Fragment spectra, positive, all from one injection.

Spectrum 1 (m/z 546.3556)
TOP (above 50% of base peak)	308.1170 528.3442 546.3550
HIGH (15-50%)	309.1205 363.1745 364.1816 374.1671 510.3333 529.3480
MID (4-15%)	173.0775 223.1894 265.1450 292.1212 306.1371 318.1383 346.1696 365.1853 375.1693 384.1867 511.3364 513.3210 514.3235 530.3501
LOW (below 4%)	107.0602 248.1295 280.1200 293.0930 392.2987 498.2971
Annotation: Mass differences fit H2O to 528.3442, 2 H2O to 510.3333. Formula: undetermined. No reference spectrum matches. tR 412 s.

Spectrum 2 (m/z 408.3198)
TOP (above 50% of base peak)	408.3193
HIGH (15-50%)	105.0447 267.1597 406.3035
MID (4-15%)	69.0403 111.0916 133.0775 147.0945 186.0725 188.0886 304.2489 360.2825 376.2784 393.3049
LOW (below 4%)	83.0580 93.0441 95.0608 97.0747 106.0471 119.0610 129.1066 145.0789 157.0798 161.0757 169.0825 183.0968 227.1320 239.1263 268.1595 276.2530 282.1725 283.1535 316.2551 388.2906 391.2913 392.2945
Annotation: Mass differences fit NH3 to 391.2913. Fragments with one fitting formula: 111.0916 C6H11N2+, 105.0447 C6H5N2+, 95.0608 C5H7N2+, 93.0441 C5H5N2+. Formula: undetermined. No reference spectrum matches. tR 414 s.

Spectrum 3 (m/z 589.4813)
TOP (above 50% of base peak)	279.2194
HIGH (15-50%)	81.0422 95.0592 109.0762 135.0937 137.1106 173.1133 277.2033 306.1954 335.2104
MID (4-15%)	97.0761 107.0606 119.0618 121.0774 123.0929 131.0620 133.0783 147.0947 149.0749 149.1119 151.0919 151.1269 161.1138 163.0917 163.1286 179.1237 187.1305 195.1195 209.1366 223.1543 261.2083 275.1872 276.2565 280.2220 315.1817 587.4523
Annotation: Fragments with one fitting formula: 109.0762 C6H9N2+, 107.0606 C6H7N2+, 97.0761 C5H9N2+. Formula: undetermined. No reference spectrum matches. tR 411 s.

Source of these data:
Source given for the study: Several mushrooms species
Mass spectrometer: impact HD
This injection: setting: wild collected, mushroom festival, rural; extract: methanol; material: mushroom fruiting body tissue
Dataset: Mount Pisgah Mushrooms 2019 Samples
Repository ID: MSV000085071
